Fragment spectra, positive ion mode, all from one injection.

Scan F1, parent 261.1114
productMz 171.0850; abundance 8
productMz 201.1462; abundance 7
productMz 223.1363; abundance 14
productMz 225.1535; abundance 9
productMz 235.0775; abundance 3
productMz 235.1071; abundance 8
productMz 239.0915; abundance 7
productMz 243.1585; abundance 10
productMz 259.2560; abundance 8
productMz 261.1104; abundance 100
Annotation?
Tentative composition C15H17O4+. A better scan would help confirm this. tR 288 s.

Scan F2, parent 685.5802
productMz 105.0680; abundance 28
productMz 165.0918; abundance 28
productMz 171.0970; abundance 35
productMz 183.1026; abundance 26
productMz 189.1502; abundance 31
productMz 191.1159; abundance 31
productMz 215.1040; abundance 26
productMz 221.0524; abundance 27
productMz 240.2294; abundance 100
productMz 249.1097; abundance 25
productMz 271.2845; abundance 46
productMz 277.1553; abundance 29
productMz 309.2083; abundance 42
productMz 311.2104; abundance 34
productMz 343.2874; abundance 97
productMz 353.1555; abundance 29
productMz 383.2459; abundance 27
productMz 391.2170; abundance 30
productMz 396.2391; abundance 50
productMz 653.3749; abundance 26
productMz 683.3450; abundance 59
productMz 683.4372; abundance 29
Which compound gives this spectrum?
The ion is C38H77N4O6+. A better scan would help confirm this. tR 279 s.
Fragment ions: 165.0918 C10H13O2+; 183.1026 C10H15O3+; 215.1040 C9H15N2O4+; 221.0524 C5H9N4O6+; 271.2845 C15H35N4+; 277.1553 C15H21N2O3+; 311.2104 C20H27N2O+; 343.2874 C21H35N4+
Ranked candidates for C19H38N2O3 [2M+H]+: 0.30 Lauramidopropyl betaine, CCCCCCCCCCCC(=O)NCCC[N+](C)(C)CC(=O)[O-]; 0.70 not listed

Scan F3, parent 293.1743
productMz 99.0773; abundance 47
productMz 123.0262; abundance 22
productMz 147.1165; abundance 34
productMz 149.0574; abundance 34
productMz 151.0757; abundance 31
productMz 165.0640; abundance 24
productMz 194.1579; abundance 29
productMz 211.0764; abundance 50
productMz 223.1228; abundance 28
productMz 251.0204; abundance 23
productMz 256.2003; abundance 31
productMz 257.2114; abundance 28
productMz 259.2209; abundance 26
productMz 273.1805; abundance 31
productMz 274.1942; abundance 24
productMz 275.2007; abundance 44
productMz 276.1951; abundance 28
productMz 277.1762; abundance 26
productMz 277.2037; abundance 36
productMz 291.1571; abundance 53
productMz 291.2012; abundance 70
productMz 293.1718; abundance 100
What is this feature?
Tentative composition C17H25O4+. A better scan would help confirm this. Some main peaks are unassigned, so the spectrum may be mixed. tR 275 s.

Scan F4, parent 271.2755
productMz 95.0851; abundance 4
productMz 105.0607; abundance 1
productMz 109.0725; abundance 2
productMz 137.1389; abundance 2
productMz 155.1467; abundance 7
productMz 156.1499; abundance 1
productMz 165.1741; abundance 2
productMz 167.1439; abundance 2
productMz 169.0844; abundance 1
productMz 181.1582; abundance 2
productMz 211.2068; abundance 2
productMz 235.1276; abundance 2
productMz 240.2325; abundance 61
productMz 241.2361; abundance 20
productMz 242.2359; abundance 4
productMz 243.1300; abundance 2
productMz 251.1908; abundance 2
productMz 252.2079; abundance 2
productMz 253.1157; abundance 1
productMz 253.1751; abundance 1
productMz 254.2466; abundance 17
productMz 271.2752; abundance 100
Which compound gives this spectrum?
Tentatively putrescine-C12:0, CCCCCCCCCCCC(=O)NCCCCN or a related isomer (C16H34N2O, [M+H]+). A better scan would help confirm this. tR 281 s.
Fragment ions: 95.0851 C7H11+; 240.2325 C15H30NO+; 254.2466 C16H32NO+; 271.2752 C16H35N2O+ (precursor)

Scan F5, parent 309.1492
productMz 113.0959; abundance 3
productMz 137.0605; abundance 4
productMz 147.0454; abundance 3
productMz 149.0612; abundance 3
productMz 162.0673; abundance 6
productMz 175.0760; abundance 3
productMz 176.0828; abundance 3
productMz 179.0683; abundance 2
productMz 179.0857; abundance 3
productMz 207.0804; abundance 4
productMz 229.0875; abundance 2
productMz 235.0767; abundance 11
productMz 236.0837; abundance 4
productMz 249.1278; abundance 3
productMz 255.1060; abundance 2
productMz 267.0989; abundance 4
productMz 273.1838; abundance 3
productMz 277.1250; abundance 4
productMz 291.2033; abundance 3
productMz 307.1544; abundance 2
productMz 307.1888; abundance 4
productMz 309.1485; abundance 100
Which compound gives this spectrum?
Tentative composition C20H21O3+. A better scan would help confirm this. tR 290 s.
Fragment ions: 113.0959 C7H13O+; 137.0605 C8H9O2+; 175.0760 C11H11O2+; 179.0857 C14H11+; 207.0804 C15H11O+; 229.0875 C14H13O3+; 235.0767 C16H11O2+; 249.1278 C18H17O+; 267.0989 C17H15O3+; 309.1485 C20H21O3+ (precursor)

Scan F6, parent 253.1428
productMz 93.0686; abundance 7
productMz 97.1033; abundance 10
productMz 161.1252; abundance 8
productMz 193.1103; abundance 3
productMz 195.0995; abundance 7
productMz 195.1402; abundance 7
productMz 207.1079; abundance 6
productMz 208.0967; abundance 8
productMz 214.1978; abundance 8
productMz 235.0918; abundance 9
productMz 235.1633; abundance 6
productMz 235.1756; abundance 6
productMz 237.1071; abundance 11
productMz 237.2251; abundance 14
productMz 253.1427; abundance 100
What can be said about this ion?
Tentative composition C12H22NaO4+. A better scan would help confirm this. tR 282 s.

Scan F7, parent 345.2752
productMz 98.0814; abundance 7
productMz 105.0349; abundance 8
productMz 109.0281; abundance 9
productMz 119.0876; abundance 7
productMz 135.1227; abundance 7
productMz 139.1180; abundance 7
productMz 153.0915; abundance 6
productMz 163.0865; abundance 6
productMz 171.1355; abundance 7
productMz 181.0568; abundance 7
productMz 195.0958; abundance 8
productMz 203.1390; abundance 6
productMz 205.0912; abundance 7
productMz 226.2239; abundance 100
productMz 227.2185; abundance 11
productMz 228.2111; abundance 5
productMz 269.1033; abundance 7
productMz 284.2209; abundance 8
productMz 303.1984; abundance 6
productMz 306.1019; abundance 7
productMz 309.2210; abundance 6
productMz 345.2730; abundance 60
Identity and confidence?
Tentative composition C18H37N2O4+. A better scan would help confirm this. tR 273 s.

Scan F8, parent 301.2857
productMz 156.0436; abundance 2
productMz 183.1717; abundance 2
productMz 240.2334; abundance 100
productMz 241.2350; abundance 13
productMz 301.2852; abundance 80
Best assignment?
Likely formula C17H36N2O2 ([M+H]+, ion C17H37N2O2+). A better scan would help confirm this. tR 287 s.
Fragment ions: 240.2334 C15H30NO+; 301.2852 C17H37N2O2+ (precursor)
Ranked candidates for C17H36N2O2 [M+H]+: 0.45 lauramidopropyl dimethylamine oxide, CCCCCCCCCCCC(=O)NCCC[N+](C)(C)[O-]; 0.55 not listed

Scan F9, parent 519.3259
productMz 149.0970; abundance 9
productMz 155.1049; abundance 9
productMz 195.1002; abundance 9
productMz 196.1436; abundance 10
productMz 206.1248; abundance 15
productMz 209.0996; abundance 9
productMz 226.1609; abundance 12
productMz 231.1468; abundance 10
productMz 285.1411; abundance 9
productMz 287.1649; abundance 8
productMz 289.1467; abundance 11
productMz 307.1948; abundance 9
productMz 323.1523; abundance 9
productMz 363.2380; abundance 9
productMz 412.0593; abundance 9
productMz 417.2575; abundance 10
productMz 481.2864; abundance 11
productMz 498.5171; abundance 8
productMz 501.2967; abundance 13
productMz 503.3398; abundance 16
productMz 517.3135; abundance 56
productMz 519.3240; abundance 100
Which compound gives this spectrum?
Tentative composition C28H48NaO7+. A better scan would help confirm this. tR 282 s.

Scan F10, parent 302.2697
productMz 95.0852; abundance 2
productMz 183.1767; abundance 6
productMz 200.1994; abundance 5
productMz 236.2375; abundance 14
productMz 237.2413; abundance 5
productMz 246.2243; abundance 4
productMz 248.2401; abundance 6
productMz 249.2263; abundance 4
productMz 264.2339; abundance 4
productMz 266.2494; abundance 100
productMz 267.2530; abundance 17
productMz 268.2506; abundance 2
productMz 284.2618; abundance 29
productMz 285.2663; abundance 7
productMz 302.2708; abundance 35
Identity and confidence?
Tentatively the lipid SPB 17:1;O3 (C17H35NO3, [M+H]+). tR 276 s.
Fragment ions: 200.1994 C12H26NO+; 236.2375 C16H30N+; 266.2494 C17H32NO+; 302.2708 C17H36NO3+ (precursor)

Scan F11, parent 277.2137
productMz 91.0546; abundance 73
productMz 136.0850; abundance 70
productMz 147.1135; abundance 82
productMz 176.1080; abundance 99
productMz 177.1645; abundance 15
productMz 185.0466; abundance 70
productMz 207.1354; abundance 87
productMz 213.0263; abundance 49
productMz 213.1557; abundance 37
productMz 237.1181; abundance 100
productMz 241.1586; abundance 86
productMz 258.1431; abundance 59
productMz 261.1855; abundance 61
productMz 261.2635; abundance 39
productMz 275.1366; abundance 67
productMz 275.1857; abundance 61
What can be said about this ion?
Tentative composition C18H29O2+. A better scan would help confirm this. tR 288 s.

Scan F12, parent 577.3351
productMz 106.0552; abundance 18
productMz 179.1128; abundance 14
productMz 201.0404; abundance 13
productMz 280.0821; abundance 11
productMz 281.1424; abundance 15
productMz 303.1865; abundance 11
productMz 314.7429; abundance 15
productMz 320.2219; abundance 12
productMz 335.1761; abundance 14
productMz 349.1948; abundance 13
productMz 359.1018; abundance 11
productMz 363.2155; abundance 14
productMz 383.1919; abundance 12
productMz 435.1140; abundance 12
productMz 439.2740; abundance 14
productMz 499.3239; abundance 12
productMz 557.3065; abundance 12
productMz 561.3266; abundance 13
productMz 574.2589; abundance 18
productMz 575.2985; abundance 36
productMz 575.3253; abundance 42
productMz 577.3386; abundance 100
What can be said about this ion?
Unknown. tR 287 s.

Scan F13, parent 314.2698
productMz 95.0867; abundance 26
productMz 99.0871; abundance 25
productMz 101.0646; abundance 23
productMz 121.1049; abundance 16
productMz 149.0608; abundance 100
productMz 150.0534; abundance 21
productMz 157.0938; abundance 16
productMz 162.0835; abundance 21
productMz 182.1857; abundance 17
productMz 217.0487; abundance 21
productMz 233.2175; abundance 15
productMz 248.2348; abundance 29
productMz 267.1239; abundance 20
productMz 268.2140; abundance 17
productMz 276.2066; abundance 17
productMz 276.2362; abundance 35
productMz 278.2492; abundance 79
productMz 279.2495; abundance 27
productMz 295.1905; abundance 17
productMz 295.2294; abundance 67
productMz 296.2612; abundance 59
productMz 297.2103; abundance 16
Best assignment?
Losses from the precursor: 2 H2O to 278.2492. Low-mass fragments fit 95.0867 C7H11+. tR 273 s.

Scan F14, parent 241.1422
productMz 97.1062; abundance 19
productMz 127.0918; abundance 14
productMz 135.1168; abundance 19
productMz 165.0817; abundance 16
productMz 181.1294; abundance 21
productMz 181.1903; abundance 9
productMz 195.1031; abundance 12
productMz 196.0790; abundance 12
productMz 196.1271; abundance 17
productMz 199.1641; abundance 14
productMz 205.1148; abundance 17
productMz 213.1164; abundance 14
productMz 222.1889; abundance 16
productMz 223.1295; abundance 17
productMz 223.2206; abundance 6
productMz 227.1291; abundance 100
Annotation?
Tentative composition C13H21O4+. A better scan would help confirm this. tR 274 s.

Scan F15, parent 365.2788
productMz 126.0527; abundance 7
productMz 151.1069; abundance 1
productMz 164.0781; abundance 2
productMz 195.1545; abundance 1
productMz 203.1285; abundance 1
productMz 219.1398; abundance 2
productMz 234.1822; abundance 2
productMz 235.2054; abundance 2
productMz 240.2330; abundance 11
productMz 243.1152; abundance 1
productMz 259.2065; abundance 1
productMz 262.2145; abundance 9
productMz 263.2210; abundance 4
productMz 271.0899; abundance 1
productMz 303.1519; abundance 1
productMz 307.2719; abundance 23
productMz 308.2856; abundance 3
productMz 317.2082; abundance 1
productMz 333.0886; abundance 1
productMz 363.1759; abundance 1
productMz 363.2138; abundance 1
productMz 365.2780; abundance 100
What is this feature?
[M+Na]+ of C19H38N2O3; probably Lauramidopropyl betaine, CCCCCCCCCCCC(=O)NCCC[N+](C)(C)CC(=O)[O-] or a near isomer. tR 277 s.
Fragment ions: 126.0527 C4H9NNaO2+; 151.1069 C5H15N2O3+; 234.1822 C13H25NNaO+; 235.2054 C16H27O+; 240.2330 C15H30NO+; 259.2065 C18H27O+; 365.2780 C19H38N2NaO3+ (precursor)
Ranked candidates for C19H38N2O3 [M+Na]+: 0.86 Lauramidopropyl betaine, CCCCCCCCCCCC(=O)NCCC[N+](C)(C)CC(=O)[O-]; 0.14 not listed

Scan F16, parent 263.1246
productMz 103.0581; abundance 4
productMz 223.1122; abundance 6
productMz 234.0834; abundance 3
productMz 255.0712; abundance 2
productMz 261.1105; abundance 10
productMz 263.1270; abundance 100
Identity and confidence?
Tentative composition C13H20NaO4+. A better scan would help confirm this. tR 273 s.

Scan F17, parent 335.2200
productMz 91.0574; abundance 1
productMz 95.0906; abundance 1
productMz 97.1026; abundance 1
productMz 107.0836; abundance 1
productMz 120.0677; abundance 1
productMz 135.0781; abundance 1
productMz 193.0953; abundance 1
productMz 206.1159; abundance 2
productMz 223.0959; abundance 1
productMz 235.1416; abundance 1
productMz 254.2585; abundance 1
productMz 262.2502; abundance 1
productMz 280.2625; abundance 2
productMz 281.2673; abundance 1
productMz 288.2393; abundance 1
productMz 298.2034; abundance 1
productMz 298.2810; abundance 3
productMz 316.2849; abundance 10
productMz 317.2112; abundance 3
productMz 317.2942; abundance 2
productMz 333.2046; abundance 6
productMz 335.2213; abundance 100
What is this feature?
Tentative composition C20H31O4+. A better scan would help confirm this. tR 293 s.

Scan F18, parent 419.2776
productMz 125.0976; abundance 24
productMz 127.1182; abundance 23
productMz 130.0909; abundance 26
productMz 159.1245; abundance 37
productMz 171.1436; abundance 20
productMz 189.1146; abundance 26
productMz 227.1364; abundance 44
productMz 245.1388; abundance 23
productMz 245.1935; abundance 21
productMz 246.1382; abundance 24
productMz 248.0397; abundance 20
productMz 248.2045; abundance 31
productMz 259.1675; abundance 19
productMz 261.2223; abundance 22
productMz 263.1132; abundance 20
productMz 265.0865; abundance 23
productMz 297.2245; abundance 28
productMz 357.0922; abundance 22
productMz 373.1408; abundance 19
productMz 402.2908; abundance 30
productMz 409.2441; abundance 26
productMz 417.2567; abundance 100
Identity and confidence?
Tentative composition C25H39O5+. A better scan would help confirm this. Some main peaks are unassigned, so the spectrum may be mixed. tR 280 s.

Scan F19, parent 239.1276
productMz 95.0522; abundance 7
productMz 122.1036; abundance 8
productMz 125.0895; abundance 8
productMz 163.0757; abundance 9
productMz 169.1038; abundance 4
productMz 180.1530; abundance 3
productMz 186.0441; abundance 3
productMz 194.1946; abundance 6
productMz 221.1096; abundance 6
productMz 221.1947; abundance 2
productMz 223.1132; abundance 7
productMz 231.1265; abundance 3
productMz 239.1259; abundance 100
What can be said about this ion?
Tentative composition C13H19O4+. A better scan would help confirm this. tR 290 s.

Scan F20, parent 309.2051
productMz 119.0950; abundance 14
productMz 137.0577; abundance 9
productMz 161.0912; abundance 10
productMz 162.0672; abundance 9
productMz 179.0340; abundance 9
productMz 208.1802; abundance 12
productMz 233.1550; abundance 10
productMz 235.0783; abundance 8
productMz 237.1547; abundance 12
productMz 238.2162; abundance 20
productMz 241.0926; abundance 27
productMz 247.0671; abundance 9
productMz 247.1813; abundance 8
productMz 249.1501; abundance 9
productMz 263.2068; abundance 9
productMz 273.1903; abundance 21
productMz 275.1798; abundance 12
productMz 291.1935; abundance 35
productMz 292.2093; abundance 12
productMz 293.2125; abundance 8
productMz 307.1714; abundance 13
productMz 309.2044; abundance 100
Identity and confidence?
Tentative composition C18H29O4+. tR 276 s.

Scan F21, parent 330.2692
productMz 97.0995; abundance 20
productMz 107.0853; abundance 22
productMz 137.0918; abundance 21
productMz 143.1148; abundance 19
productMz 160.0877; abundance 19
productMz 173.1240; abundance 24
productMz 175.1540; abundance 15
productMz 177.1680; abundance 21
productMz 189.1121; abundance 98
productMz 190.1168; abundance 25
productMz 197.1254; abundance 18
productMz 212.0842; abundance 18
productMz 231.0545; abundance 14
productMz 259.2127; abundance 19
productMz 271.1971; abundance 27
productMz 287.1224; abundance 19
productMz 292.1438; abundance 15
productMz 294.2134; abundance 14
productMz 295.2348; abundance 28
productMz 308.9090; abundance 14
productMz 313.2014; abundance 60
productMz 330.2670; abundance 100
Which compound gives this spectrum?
Losses from the precursor: C3H9N to 271.1971. Low-mass fragments fit 107.0853 C8H11+. tR 283 s.

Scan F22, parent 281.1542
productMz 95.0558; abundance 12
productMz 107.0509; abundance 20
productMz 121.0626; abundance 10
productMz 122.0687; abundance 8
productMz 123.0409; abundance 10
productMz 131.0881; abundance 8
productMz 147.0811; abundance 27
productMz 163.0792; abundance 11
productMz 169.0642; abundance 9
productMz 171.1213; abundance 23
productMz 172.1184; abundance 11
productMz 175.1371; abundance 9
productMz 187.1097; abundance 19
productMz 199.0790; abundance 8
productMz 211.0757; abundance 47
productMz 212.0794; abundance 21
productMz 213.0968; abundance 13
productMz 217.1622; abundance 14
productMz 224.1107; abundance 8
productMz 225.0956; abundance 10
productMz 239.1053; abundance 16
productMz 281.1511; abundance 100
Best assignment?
Tentative composition C19H21O2+. tR 273 s.

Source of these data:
Sample origin: Homo sapiens
MS platform: maXis
Preparation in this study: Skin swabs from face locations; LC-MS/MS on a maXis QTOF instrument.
Sample: material: facial skin swab; treatment: no cleanser (washout, water only); time: end of washout, week 4
Project: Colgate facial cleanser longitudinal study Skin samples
Tags: Facial cleanser, skin, temporal
MassIVE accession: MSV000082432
